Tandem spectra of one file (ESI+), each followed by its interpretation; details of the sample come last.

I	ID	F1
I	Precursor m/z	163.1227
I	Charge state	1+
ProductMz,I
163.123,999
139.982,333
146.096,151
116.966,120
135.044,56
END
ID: Ion C10H15N2+, likely [M+H]+ of C10H14N2; structure open. Retention time: 55 s.

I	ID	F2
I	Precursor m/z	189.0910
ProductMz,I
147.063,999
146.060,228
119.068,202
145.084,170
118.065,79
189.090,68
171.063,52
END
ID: Likely siloxane background ion. Retention time: 57 s.

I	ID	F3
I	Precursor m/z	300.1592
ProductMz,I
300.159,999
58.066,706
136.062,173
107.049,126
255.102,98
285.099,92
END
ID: Composition C18H22NO3+; not identified further. Retention time: 60 s.
Annotated peaks: 300.159 C18H22NO3+ precursor; 255.102 C16H15O3+ (loss of C2H7N); 107.049 C7H7O+; 58.066 C3H8N+
Possible structures (probability): 30% C[N+]1(C)CCc2cc(O)c(O)cc2C1Cc1ccc(O)cc1 as [M]+; 8% Neopine, COc1ccc2c3c1OC1C(O)CC=C4C(C2)N(C)CCC431 as [M+H]+; 62% none of these

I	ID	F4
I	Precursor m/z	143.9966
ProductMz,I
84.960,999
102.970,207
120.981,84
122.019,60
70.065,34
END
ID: Likely inorganic or metal-containing ion. Retention time: 62 s.

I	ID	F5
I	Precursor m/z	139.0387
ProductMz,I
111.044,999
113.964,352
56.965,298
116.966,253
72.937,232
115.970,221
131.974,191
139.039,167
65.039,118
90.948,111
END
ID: Ion C7H7O3+, likely [M+H]+ of C7H6O3; structure open. Much of the strong signal is not assigned to this ion. Retention time: 65 s.

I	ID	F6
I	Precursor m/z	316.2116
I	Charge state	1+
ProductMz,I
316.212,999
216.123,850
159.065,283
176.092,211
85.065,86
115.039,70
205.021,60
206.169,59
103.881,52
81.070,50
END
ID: [M+H]+ of C16H29NO5; best candidate, uncertain: COC(=O)CCC(=O)OCCN1C(C)(C)CC(O)CC1(C)C. Retention time: 65 s.
Annotated peaks: 316.212 C16H30NO5+ precursor; 216.123 C10H18NO4+; 176.092 C7H14NO4+; 159.065 C7H11O4+; 115.039 C5H7O3+; 85.065 C5H9O+; 81.070 C6H9+
Possible structures for C16H29NO5 [M+H]+ (probability): 63% COC(=O)CCC(=O)OCCN1C(C)(C)CC(O)CC1(C)C; 6% C=C(CC(=O)OC)OOCCN1C(C)(C)CC(O)CC1(C)C; 3% COC(=O)CCC(=O)OCCN1C(C)(C)CCC(O)C1(C)C; 28% none of these

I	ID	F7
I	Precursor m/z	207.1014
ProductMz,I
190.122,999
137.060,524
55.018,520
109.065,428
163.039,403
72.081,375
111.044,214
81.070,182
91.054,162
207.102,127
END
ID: By mass alone: 137.060 C8H9O2+, 111.044 C6H7O2+, 109.065 C7H9O+, 91.054 C7H7+, 81.070 C6H9+, 72.081 C4H10N+, 55.018 C3H3O+. Often a marker: 91.054 (benzyl or tropylium); isomers are possible. Retention time: 66 s.

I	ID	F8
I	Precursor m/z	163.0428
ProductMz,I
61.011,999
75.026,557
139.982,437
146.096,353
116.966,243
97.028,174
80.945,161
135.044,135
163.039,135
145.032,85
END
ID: [M+H]+ of C6H10O3S; best candidate, uncertain: 5-methylsulfanyl-3-oxopentanoic acid, CSCCC(=O)CC(=O)O. Retention time: 67 s.
Annotated peaks: 145.032 C6H9O2S+ (loss of H2O); 97.028 C5H5O2+ (loss of CH6OS); 75.026 C3H7S+ (loss of C3H4O3); 61.011 C2H5S+
Possible structures for C6H10O3S [M+H]+ (probability): 52% 5-methylsulfanyl-3-oxopentanoic acid, CSCCC(=O)CC(=O)O; 48% none of these

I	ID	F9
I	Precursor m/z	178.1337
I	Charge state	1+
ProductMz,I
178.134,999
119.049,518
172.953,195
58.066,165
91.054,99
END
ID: Ion formula probably C10H16N3+. This scan alone may not settle the call. Retention time: 68 s.

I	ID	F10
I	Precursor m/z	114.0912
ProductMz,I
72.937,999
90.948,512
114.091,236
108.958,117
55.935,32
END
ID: Ion formula probably C6H12NO+. Much of the strong signal is not assigned to this ion. Retention time: 70 s.

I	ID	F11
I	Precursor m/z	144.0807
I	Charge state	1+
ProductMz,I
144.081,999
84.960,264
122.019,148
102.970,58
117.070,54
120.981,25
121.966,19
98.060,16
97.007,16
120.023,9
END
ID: Composition C10H10N+; not identified further. This scan alone may not settle the call. Retention time: 72 s.

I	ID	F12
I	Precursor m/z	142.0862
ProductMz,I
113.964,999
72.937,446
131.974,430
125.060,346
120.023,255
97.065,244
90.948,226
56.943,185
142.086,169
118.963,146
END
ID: Ion formula probably C7H12NO2+. Much of the strong signal is not assigned to this ion. Retention time: 77 s.

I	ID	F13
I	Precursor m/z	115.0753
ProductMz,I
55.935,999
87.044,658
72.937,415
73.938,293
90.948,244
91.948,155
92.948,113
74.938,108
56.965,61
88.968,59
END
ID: Ion C6H11O2+, likely [M+H]+ of C6H10O2; structure open. Much of the strong signal is not assigned to this ion. Retention time: 84 s.

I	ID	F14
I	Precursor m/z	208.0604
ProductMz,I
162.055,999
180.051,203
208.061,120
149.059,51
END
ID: Ion C10H10NO4+, likely [M+H]+ of C10H9NO4; structure open. Retention time: 87 s.
Annotated peaks: 208.061 C10H10NO4+ precursor; 162.055 C9H8NO2+ (loss of CH2O2); 149.059 C9H9O2+ (loss of CHNO2)
Possible structures for C10H9NO4 [M+H]+ (probability): 7% JS-1, O=C(O)C1Cc2cc(O)c(O)cc2C=N1; 6% 6,8-dihydroxy-3,4-dihydroisoquinoline-3-carboxylic acid, O=C(O)C1Cc2cc(O)cc(O)c2C=N1; 87% none of these

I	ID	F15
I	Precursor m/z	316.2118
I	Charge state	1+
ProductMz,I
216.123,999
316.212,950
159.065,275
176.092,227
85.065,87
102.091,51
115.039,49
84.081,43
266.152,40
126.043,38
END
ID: [M+H]+ of C16H29NO5; best candidate, uncertain: COC(=O)CCC(=O)OCCN1C(C)(C)CC(O)CC1(C)C. Retention time: 88 s.
Annotated peaks: 316.212 C16H30NO5+ precursor; 216.123 C10H18NO4+; 176.092 C7H14NO4+; 159.065 C7H11O4+; 115.039 C5H7O3+; 102.091 C5H12NO+; 85.065 C5H9O+; 84.081 C5H10N+
Possible structures for C16H29NO5 [M+H]+ (probability): 65% COC(=O)CCC(=O)OCCN1C(C)(C)CC(O)CC1(C)C; 6% C=C(CC(=O)OC)OOCCN1C(C)(C)CC(O)CC1(C)C; 3% COC(=O)CCC(=O)OCCN1C(C)(C)CCC(O)C1(C)C; 26% none of these

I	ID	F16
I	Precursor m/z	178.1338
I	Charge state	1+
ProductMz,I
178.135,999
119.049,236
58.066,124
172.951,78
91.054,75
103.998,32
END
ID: Ion formula probably C10H16N3+. Retention time: 90 s.

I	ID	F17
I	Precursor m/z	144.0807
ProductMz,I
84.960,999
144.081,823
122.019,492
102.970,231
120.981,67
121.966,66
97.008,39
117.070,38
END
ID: Composition C10H10N+; not identified further. This scan alone may not settle the call. Much of the strong signal is not assigned to this ion. Retention time: 94 s.

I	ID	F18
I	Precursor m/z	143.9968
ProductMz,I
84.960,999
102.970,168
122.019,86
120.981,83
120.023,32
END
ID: Likely inorganic or metal-containing ion. Retention time: 106 s.

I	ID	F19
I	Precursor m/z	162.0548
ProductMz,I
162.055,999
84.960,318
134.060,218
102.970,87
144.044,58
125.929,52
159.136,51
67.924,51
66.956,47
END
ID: Ion formula probably C9H8NO2+. Retention time: 109 s.

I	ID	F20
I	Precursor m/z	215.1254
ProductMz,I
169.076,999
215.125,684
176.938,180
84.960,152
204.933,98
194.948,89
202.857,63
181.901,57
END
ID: Likely inorganic or metal-containing ion. This scan alone may not settle the call. Retention time: 111 s.

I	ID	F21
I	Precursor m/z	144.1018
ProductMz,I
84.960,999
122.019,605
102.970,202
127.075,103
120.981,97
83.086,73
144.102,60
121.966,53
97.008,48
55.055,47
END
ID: Ion formula probably C7H14NO2+. Much of the strong signal is not assigned to this ion. Retention time: 113 s.

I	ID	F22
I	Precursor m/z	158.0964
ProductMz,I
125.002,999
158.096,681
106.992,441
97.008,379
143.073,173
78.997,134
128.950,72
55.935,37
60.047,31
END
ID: Composition C11H12N+; not identified further. This scan alone may not settle the call. Much of the strong signal is not assigned to this ion. Retention time: 114 s.

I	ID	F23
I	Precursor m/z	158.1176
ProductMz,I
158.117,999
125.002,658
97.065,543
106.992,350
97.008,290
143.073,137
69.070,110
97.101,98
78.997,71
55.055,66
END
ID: Composition C8H16NO2+; not identified further. This scan alone may not settle the call. Retention time: 119 s.

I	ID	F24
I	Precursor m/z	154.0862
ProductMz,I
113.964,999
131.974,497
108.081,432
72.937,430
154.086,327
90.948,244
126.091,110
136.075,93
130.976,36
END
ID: Composition C8H12NO2+; not identified further. This scan alone may not settle the call. Much of the strong signal is not assigned to this ion. Retention time: 121 s.

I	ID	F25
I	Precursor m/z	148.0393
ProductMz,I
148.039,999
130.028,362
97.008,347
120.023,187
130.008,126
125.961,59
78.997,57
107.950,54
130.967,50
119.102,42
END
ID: Ion C8H6NO2+, likely [M+H]+ of C8H5NO2; structure open. Retention time: 121 s.

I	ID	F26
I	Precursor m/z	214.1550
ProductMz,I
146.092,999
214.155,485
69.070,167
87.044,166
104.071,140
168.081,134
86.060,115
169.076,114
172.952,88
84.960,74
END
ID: Ion C10H20N3O2+, likely [M+H]+ of C10H19N3O2; structure open. Retention time: 125 s.
Annotated peaks: 214.155 C10H20N3O2+ precursor; 146.092 C5H12N3O2+ (loss of C5H8); 104.071 C4H10NO2+; 87.044 C4H7O2+; 86.060 C4H8NO+; 69.070 C5H9+
Possible structures for C10H19N3O2 [M+H]+ (probability): 20% N-(3-carboxypropyl)-N-(3-methyl-2-butenyl) guanidine, CC(C)=CCN(CCCC(=O)O)C(=N)N; 10% CC(C)=CCNC(N)=NCCCC(=O)O; 6% CC(C)=CCOC(=O)CCCN=C(N)N (in silico); 64% none of these

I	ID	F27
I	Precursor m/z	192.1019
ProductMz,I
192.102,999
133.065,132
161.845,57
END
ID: Composition C11H14NO2+; not identified further. This scan alone may not settle the call. Retention time: 127 s.
Annotated peaks: 192.102 C11H14NO2+ precursor; 133.065 C9H9O+ (loss of C2H5NO)

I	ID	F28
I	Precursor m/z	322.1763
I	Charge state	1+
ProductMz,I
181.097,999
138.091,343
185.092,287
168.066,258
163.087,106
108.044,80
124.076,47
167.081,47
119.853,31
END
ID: Ranked ion formulas (unconfirmed): C16H24N3O4+ 0.72. Top candidate: [M+H]+ of C16H23N3O4. If C16H24N3O4+: fragment formulas: 185.092 C8H13N2O3+, 181.097 C9H13N2O2+, 168.066 C8H10NO3+, 167.081 C8H11N2O2+, 163.087 C9H11N2O+, 138.091 C8H12NO+, 124.076 C7H10NO+, 108.044 C6H6NO+. Retention time: 128 s.

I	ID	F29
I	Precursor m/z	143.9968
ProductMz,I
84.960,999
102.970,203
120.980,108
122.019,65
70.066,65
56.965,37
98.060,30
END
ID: Likely inorganic or metal-containing ion. Retention time: 129 s.

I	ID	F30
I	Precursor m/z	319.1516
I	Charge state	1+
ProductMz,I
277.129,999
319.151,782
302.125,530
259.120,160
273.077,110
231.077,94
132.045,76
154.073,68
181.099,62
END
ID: Ion formula probably C14H19N6O3+. Retention time: 130 s.
Annotated peaks: 319.151 C14H19N6O3+ precursor; 302.125 C14H16N5O3+ (loss of NH3); 277.129 C13H17N4O3+ (loss of CH2N2); 259.120 C13H15N4O2+ (loss of CH4N2O); 231.077 C12H11N2O3+ (loss of C2H8N4); 132.045 C8H6NO+

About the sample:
Source given for the study: environmental samples
Instrument: Q Exactive
Sample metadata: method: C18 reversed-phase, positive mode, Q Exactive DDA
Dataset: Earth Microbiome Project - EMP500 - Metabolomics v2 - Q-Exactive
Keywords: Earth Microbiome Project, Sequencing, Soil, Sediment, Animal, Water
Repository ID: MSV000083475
